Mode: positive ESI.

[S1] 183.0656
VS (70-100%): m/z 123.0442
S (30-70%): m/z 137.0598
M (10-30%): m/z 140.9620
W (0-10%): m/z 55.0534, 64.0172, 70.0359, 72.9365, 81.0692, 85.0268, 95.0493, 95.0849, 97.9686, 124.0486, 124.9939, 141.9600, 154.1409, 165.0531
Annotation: Ion C9H11O4+, likely [M+H]+ of C9H10O4; structure open. This scan alone may not settle the call. Confidence 0.80. It comes off at 13.3 min.
Fragment ions: 137.0598 C8H9O2+ (CH2O2 lost) | 123.0442 C7H7O2+ (C2H4O2 lost) | 95.0849 C7H11+ (C2O4 lost) | 95.0493 C6H7O+ (C3H4O3 lost) | 81.0692 C6H9+ | 55.0534 C4H7+

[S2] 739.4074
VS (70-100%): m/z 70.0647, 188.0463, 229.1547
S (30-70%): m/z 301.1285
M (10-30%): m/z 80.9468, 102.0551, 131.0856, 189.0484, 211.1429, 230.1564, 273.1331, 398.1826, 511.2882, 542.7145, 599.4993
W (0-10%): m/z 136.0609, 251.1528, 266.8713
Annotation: By mass alone: 131.0856 C10H11+, 102.0551 C4H8NO2+, 70.0647 C4H8N+. Often a marker: 70.0647 (proline immonium); isomers are possible. It comes off at 13.4 min.

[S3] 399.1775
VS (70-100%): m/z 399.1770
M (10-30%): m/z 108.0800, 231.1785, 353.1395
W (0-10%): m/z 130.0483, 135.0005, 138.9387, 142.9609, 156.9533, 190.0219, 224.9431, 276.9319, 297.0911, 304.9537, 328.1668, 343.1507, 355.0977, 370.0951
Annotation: Tentative composition C21H28NaO6+. This scan alone may not settle the call. It comes off at 13.8 min.

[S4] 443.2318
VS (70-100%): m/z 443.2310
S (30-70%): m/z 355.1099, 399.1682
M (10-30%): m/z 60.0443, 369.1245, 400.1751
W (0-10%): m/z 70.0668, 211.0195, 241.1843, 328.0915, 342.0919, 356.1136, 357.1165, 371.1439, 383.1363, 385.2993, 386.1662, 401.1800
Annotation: Tentative composition C28H31N2O3+. It comes off at 13.9 min.

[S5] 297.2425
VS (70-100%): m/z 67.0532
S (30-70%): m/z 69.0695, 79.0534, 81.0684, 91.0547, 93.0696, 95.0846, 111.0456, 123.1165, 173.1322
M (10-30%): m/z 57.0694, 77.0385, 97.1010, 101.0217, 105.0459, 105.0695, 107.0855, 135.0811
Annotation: The ion is C18H33O3+. It comes off at 14.0 min.

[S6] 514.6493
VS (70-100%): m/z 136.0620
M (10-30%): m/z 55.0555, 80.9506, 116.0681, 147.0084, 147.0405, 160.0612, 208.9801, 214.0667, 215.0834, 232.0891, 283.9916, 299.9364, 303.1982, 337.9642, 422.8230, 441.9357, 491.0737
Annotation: By mass alone: 136.0620 C5H6N5+. Often a marker: 136.0620 (protonated adenine); isomers are possible. It comes off at 14.0 min.

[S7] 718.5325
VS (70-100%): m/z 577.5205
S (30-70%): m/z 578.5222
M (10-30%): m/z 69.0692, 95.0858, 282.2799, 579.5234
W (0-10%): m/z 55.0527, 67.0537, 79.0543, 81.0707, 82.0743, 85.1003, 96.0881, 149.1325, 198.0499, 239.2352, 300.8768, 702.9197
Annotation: By mass alone: 149.1325 C11H17+, 95.0858 C7H11+, 79.0543 C6H7+, 67.0537 C5H7+. It comes off at 14.1 min.

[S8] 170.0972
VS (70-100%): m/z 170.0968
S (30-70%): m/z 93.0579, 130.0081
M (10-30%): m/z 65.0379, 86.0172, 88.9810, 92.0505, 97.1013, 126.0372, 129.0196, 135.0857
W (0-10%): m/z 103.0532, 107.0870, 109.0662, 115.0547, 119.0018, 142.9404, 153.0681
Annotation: Losses from the precursor: C6H6 to 92.0505. By mass alone: 115.0547 C9H7+. It comes off at 14.5 min.

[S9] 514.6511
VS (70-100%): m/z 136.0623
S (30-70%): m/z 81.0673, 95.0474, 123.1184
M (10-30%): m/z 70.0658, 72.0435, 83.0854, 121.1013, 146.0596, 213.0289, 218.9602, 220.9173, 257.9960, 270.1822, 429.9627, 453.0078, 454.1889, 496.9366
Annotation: By mass alone: 121.1013 C9H13+, 83.0854 C6H11+. It comes off at 14.5 min.

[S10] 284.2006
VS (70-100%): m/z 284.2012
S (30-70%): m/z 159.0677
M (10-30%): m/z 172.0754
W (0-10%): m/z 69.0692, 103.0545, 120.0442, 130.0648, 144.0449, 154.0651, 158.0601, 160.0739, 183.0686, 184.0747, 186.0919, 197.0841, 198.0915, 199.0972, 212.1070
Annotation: Ion C19H26NO+, likely [M+H]+ of C19H25NO; structure open. Likely class: Quinolines and derivatives. Confidence 0.85. It comes off at 14.9 min.
Fragment ions: 284.2012 C19H26NO+ precursor | 212.1070 C14H14NO+ (C5H12 lost) | 198.0915 C13H12NO+ (C6H14 lost) | 186.0919 C12H12NO+ (C7H14 lost) | 184.0747 C12H10NO+ | 172.0754 C11H10NO+ | 159.0677 C10H9NO+• | 158.0601 C10H8NO+ | 154.0651 C11H8N+ | 144.0449 C9H6NO+ | 130.0648 C9H8N+ | 120.0442 C7H6NO+ | 103.0545 C8H7+ | 69.0692 C5H9+
Structure candidates for C19H25NO [M+H]+, most likely first: CCCCCCCC=CCc1cc(=O)c2ccccc2[nH]1 (in silico), p=10% | none of these, p=90%

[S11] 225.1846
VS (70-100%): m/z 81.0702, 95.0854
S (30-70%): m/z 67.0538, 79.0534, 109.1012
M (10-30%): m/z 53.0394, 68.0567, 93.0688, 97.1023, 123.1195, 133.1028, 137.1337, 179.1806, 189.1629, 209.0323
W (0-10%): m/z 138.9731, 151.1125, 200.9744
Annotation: The ion is C14H25O2+. This scan alone may not settle the call. Confidence 0.97. It comes off at 14.9 min.
Fragment ions: 189.1629 C14H21+ (2 H2O lost) | 151.1125 C10H15O+ (C4H10O lost) | 109.1012 C8H13+ | 95.0854 C7H11+ | 81.0702 C6H9+ | 79.0534 C6H7+ | 67.0538 C5H7+ | 53.0394 C4H5+

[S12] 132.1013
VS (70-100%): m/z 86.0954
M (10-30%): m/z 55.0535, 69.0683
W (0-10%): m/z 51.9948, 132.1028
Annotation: Tentative composition C6H14NO2+. This scan alone may not settle the call. It comes off at 14.9 min.

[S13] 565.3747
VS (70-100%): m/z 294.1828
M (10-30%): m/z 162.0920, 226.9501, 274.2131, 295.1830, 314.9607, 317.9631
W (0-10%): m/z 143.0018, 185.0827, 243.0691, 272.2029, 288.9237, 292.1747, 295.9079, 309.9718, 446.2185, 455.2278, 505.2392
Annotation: The ion is C36H50N2NaO2+. This scan alone may not settle the call. Confidence 0.96. It comes off at 15.0 min.
Fragment ions: 294.1828 C18H25NNaO+ | 162.0920 C10H12NO+

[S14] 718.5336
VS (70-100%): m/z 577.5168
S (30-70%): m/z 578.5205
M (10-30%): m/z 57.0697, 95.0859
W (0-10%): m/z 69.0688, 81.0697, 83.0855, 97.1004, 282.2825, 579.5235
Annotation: Losses from the precursor: C2H8NO4P to 577.5168. By mass alone: 95.0859 C7H11+, 83.0855 C6H11+, 81.0697 C6H9+, 57.0697 C4H9+. It comes off at 15.0 min.

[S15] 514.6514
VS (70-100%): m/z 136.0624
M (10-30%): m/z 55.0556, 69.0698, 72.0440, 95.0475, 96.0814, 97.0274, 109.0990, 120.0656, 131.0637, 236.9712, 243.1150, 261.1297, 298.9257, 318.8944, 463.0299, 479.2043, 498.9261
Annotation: By mass alone: 120.0656 C4H10NO3+, 96.0814 C6H10N+, 72.0440 C3H6NO+, 69.0698 C5H9+. It comes off at 15.1 min.

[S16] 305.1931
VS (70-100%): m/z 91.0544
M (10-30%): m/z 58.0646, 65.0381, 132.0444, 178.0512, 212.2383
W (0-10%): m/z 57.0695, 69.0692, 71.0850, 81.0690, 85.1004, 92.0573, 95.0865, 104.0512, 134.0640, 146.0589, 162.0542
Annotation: By mass alone: 91.0544 C7H7+, 71.0850 C5H11+, 65.0381 C5H5+, 58.0646 C3H8N+, 57.0695 C4H9+. Often a marker: 91.0544 (benzyl or tropylium); isomers are possible. It comes off at 15.3 min.

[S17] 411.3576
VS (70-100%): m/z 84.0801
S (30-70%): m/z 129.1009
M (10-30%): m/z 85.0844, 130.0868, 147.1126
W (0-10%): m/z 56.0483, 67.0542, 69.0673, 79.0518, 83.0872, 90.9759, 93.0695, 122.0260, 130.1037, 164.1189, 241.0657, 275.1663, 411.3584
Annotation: By mass alone: 147.1126 C6H15N2O2+, 130.0868 C6H12NO2+, 93.0695 C7H9+, 67.0542 C5H7+. It comes off at 15.4 min.

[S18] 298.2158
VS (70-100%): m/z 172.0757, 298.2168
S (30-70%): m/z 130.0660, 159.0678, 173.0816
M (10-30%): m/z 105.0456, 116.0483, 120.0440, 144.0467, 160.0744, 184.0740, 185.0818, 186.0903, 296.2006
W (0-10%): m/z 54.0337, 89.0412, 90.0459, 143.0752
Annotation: Ion C20H28NO+, likely [M+H]+ of C20H27NO; structure open. Likely class: Quinolines and derivatives. Confidence 0.71. It comes off at 15.6 min.
Fragment ions: 298.2168 C20H28NO+ precursor | 172.0757 C11H10NO+ | 159.0678 C10H9NO+• | 130.0660 C9H8N+ | 120.0440 C7H6NO+ | 54.0337 C3H4N+

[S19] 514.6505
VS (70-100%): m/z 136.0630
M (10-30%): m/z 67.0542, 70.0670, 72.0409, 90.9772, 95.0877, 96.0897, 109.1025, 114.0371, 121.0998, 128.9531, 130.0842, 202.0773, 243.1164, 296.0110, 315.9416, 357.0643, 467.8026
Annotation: By mass alone: 67.0542 C5H7+. It comes off at 15.6 min.

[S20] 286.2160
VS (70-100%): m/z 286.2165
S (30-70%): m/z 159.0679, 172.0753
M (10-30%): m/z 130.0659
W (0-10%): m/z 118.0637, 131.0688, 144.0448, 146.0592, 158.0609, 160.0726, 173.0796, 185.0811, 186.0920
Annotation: Ion C19H28NO+, likely [M+H]+ of C19H27NO; structure open. Likely class: Quinolines and derivatives. This scan alone may not settle the call. Confidence 0.87. It comes off at 15.7 min.
Fragment ions: 286.2165 C19H28NO+ precursor | 186.0920 C12H12NO+ | 172.0753 C11H10NO+ | 159.0679 C10H9NO+• | 158.0609 C10H8NO+ | 146.0592 C9H8NO+ | 144.0448 C9H6NO+ | 130.0659 C9H8N+
Structure candidates for C19H27NO [M+H]+, most likely first: 2-Decyl-1H-quinolin-4-one, CCCCCCCCCCc1cc(=O)c2ccccc2[nH]1, p=43% | none of these, p=57%

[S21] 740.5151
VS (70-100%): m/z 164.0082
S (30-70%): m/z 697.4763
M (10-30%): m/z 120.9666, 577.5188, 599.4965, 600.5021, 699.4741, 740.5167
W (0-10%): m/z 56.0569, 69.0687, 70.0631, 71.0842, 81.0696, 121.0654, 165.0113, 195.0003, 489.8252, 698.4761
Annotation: Losses from the precursor: C2H8NO4P to 599.4965. By mass alone: 121.0654 C8H9O+, 81.0696 C6H9+. It comes off at 15.8 min.

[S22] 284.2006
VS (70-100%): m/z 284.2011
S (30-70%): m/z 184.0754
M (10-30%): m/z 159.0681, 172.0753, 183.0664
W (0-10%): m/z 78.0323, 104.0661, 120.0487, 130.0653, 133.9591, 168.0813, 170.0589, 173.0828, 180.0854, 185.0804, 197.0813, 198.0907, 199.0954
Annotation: Ranked ion formulas (unconfirmed): C19H26NO+ (score 0.79, explains 47%). If right, neutral C19H25NO, [M+H]+. If C19H26NO+: peaks explained: 198.0907 C13H12NO+, 184.0754 C12H10NO+, 172.0753 C11H10NO+, 168.0813 C12H10N+, 130.0653 C9H8N+. It comes off at 15.8 min.

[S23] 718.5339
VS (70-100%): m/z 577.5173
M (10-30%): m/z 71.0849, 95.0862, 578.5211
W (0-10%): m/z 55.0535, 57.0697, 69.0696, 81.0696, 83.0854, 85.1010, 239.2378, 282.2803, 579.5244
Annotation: By mass alone: 83.0854 C6H11+, 81.0696 C6H9+, 71.0849 C5H11+, 69.0696 C5H9+, 57.0697 C4H9+. It comes off at 15.9 min.

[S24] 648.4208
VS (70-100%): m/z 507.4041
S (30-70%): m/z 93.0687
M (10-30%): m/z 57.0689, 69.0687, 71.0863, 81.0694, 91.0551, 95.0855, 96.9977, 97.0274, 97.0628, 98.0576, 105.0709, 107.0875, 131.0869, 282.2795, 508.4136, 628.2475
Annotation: By mass alone: 95.0855 C7H11+, 81.0694 C6H9+. It comes off at 16.1 min.

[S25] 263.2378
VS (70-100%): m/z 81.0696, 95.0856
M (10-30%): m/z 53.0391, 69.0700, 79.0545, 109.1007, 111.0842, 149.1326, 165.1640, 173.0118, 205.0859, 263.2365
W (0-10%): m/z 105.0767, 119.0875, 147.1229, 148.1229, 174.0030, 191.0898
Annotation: Tentative composition C18H31O+. This scan alone may not settle the call. Confidence 0.72. It comes off at 16.5 min.
Fragment ions: 263.2365 C18H31O+ precursor | 165.1640 C12H21+ (C6H10O lost) | 149.1326 C11H17+ | 109.1007 C8H13+ | 95.0856 C7H11+ | 81.0696 C6H9+ | 79.0545 C6H7+ | 69.0700 C5H9+ | 53.0391 C4H5+

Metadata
Source: Pseudomonas aeruginosa
MS platform: timsTOF Pro
Study design: Clinical Pseudomonas aeruginosa isolates were grown in LB medium under standard conditions and their cell-pellet metabolomes profiled by untargeted LC-MS. Strains were grouped by virulence (Galleria mellonella model) and biofilm phenotype to find metabolites that distinguish virulent from avirulent strains.
Run details: extract: methanol; time: grown to OD600 about 2; medium: LB medium; material: bacterial cell pellet; strain: isolate ESP083; method: reversed-phase C18 LC-MS, ESI positive, timsTOF Pro
Title: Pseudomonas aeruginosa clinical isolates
